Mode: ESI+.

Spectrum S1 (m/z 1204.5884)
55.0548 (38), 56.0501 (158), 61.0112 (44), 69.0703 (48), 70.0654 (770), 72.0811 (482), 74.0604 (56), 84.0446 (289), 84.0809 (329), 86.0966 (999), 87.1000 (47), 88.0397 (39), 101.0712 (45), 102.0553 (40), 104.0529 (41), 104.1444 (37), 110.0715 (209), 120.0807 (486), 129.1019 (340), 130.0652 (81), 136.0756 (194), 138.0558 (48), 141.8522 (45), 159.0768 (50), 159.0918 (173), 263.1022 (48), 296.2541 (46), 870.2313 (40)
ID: Low-mass fragments fit 159.0918 C10H11N2+, 136.0756 C8H10NO+, 130.0652 C9H8N+, 120.0807 C8H10N+, 110.0715 C5H8N3+, 86.0966 C5H12N+, 84.0809 C5H10N+, 84.0446 C4H6NO+, 74.0604 C3H8NO+, 72.0811 C4H10N+, 70.0654 C4H8N+, 56.0501 C3H6N+. Observed at 293 s.

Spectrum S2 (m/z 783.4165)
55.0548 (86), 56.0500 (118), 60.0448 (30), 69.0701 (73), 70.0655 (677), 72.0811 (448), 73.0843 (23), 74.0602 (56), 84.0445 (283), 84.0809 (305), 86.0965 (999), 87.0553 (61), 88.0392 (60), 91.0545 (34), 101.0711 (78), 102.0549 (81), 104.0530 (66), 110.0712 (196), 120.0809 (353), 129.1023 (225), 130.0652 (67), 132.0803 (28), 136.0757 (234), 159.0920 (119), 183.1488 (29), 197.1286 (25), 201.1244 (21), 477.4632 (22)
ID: Low-mass fragments fit 159.0920 C10H11N2+, 136.0757 C8H10NO+, 130.0652 C9H8N+, 129.1023 C6H13N2O+, 120.0809 C8H10N+, 110.0712 C5H8N3+, 102.0549 C4H8NO2+, 101.0711 C4H9N2O+, 88.0392 C3H6NO2+, 87.0553 C3H7N2O+, 86.0965 C5H12N+, 84.0809 C5H10N+, 84.0445 C4H6NO+, 74.0602 C3H8NO+, 72.0811 C4H10N+, 70.0655 C4H8N+, 69.0701 C5H9+, 56.0500 C3H6N+, 55.0548 C4H7+. Observed at 295 s.

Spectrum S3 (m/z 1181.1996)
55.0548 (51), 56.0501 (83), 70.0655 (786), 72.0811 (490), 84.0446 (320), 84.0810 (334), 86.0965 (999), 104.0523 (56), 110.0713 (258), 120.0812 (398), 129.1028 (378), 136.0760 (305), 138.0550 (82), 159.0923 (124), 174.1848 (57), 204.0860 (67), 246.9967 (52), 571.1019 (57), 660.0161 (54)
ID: Low-mass fragments fit 174.1848 C10H24NO+, 159.0923 C10H11N2+, 138.0550 C7H8NO2+, 136.0760 C8H10NO+, 129.1028 C6H13N2O+, 120.0812 C8H10N+, 110.0713 C5H8N3+, 86.0965 C5H12N+, 84.0810 C5H10N+, 84.0446 C4H6NO+, 72.0811 C4H10N+, 70.0655 C4H8N+, 56.0501 C3H6N+, 55.0548 C4H7+. Observed at 302 s.

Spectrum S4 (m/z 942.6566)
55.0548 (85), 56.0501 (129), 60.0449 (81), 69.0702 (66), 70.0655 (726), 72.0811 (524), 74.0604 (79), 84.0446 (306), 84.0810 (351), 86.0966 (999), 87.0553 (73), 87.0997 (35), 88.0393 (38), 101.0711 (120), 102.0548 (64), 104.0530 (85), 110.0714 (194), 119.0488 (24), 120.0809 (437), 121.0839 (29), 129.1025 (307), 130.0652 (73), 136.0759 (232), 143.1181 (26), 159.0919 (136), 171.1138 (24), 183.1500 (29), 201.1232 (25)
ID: Low-mass fragments fit 159.0919 C10H11N2+, 136.0759 C8H10NO+, 130.0652 C9H8N+, 129.1025 C6H13N2O+, 120.0809 C8H10N+, 110.0714 C5H8N3+, 102.0548 C4H8NO2+, 101.0711 C4H9N2O+, 87.0553 C3H7N2O+, 86.0966 C5H12N+, 84.0810 C5H10N+, 84.0446 C4H6NO+, 74.0604 C3H8NO+, 72.0811 C4H10N+, 70.0655 C4H8N+, 69.0702 C5H9+, 60.0449 C2H6NO+, 56.0501 C3H6N+, 55.0548 C4H7+. Observed at 304 s.

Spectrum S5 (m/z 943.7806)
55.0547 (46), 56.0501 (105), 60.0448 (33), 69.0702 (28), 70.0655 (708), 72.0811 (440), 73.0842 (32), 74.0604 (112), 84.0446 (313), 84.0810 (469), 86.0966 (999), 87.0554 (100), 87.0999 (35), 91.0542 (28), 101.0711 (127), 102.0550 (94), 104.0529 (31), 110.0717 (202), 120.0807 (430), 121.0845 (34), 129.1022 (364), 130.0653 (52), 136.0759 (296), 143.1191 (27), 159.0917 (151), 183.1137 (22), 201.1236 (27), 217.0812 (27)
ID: Low-mass fragments fit 159.0917 C10H11N2+, 136.0759 C8H10NO+, 130.0653 C9H8N+, 129.1022 C6H13N2O+, 120.0807 C8H10N+, 110.0717 C5H8N3+, 102.0550 C4H8NO2+, 101.0711 C4H9N2O+, 87.0554 C3H7N2O+, 86.0966 C5H12N+, 84.0810 C5H10N+, 84.0446 C4H6NO+, 74.0604 C3H8NO+, 72.0811 C4H10N+, 70.0655 C4H8N+, 56.0501 C3H6N+. Observed at 317 s.

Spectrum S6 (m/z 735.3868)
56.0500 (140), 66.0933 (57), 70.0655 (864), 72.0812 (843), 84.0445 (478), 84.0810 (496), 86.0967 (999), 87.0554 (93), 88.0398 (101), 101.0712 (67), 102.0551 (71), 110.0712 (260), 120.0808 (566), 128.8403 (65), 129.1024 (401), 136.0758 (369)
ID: Low-mass fragments fit 136.0758 C8H10NO+, 129.1024 C6H13N2O+, 120.0808 C8H10N+, 110.0712 C5H8N3+, 102.0551 C4H8NO2+, 101.0712 C4H9N2O+, 88.0398 C3H6NO2+, 87.0554 C3H7N2O+, 86.0967 C5H12N+, 84.0810 C5H10N+, 84.0445 C4H6NO+, 72.0812 C4H10N+, 70.0655 C4H8N+, 56.0500 C3H6N+. Ranked ion formulas (unconfirmed): C42H51N6O6+ (94% of fragment height). Observed at 318 s.

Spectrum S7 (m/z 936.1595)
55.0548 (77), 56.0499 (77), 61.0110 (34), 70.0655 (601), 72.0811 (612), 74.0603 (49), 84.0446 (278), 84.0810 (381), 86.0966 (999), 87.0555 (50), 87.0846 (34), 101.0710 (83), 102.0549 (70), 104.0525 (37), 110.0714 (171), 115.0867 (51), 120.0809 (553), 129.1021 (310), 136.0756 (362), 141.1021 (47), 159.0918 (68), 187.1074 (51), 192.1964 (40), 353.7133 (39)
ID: Low-mass fragments fit 159.0918 C10H11N2+, 136.0756 C8H10NO+, 129.1021 C6H13N2O+, 120.0809 C8H10N+, 115.0867 C5H11N2O+, 110.0714 C5H8N3+, 102.0549 C4H8NO2+, 101.0710 C4H9N2O+, 86.0966 C5H12N+, 84.0810 C5H10N+, 84.0446 C4H6NO+, 72.0811 C4H10N+, 70.0655 C4H8N+, 56.0499 C3H6N+, 55.0548 C4H7+. Observed at 320 s.

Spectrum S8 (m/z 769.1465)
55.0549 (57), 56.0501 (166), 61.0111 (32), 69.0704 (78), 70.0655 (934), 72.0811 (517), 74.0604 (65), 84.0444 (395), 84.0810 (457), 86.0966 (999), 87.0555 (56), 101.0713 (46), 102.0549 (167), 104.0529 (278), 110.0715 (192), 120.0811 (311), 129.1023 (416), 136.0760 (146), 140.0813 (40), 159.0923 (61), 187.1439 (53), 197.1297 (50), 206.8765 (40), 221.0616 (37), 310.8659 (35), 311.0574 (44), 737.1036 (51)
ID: Low-mass fragments fit 159.0923 C10H11N2+, 136.0760 C8H10NO+, 129.1023 C6H13N2O+, 120.0811 C8H10N+, 110.0715 C5H8N3+, 102.0549 C4H8NO2+, 87.0555 C3H7N2O+, 86.0966 C5H12N+, 84.0810 C5H10N+, 84.0444 C4H6NO+, 74.0604 C3H8NO+, 72.0811 C4H10N+, 70.0655 C4H8N+, 69.0704 C5H9+, 56.0501 C3H6N+, 55.0549 C4H7+. Observed at 324 s.

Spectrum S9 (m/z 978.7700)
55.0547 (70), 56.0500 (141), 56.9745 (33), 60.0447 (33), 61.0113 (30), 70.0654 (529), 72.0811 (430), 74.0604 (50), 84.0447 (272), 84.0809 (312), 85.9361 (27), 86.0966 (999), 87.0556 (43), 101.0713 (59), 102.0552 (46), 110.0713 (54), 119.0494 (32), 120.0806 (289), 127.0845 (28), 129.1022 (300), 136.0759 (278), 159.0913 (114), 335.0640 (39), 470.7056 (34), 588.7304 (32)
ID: Low-mass fragments fit 159.0913 C10H11N2+, 136.0759 C8H10NO+, 129.1022 C6H13N2O+, 120.0806 C8H10N+, 110.0713 C5H8N3+, 101.0713 C4H9N2O+, 86.0966 C5H12N+, 84.0809 C5H10N+, 84.0447 C4H6NO+, 74.0604 C3H8NO+, 72.0811 C4H10N+, 70.0654 C4H8N+, 56.0500 C3H6N+, 55.0547 C4H7+. Observed at 325 s.

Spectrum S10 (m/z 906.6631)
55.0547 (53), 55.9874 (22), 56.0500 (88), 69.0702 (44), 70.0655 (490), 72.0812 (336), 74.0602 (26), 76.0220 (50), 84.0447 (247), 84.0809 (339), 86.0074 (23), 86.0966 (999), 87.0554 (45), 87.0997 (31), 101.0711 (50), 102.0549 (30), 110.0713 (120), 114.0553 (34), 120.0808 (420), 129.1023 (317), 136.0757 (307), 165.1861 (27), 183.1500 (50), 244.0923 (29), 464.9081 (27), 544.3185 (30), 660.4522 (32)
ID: Low-mass fragments fit 136.0757 C8H10NO+, 129.1023 C6H13N2O+, 120.0808 C8H10N+, 110.0713 C5H8N3+, 86.0966 C5H12N+, 84.0809 C5H10N+, 84.0447 C4H6NO+, 72.0812 C4H10N+, 70.0655 C4H8N+, 56.0500 C3H6N+, 55.0547 C4H7+. Observed at 341 s.

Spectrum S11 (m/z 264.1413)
57.0704 (24), 81.0700 (31), 89.0421 (999, C4H9S+), 93.0697 (45, C7H9+), 105.0698 (28), 107.0860 (27), 119.0858 (31), 121.1012 (48, C9H13+), 133.0514 (23), 133.1018 (31), 135.1172 (27), 147.1167 (27), 188.1068 (32), 199.2568 (22), 201.1149 (435, C13H15NO+•), 202.1229 (36), 216.1384 (750, C14H18NO+ (CH4S lost)), 217.1420 (95), 264.1412 (35, precursor)
ID: Tentative composition C15H22NOS+. Observed at 343 s.

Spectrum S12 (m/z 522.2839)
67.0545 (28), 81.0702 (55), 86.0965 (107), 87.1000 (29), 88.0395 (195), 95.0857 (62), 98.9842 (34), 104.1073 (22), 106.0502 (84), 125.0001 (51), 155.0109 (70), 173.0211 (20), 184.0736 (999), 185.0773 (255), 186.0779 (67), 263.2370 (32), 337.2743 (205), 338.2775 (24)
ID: Low-mass fragments fit 106.0502 C3H8NO3+, 95.0857 C7H11+, 88.0395 C3H6NO2+, 86.0965 C5H12N+, 81.0702 C6H9+. Observed at 357 s.

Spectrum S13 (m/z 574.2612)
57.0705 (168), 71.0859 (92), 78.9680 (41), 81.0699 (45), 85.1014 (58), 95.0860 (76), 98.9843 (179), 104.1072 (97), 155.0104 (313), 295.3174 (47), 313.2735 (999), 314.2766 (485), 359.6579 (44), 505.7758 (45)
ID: Low-mass fragments fit 104.1072 C5H14NO+, 95.0860 C7H11+, 85.1014 C6H13+, 71.0859 C5H11+, 57.0705 C4H9+. Observed at 363 s.

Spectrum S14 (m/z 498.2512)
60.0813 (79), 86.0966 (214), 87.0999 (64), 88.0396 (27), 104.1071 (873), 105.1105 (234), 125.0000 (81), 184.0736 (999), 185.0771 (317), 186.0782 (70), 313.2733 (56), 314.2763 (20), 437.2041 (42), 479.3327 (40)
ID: Low-mass fragments fit 104.1071 C5H14NO+, 86.0966 C5H12N+, 60.0813 C3H10N+. Observed at 371 s.

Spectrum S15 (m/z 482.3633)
60.0813 (42, C3H10N+), 86.0967 (120, C5H12N+), 104.1071 (999, C5H14NO+), 105.1105 (23), 125.0001 (57, C2H6O4P+), 167.9800 (44), 184.0737 (130, C5H15NO4P+), 340.2934 (32), 421.2095 (49), 482.3618 (114, precursor)
ID: Probably LPC O-16:0, C24H52NO6P, as [M+H]+. Observed at 382 s.
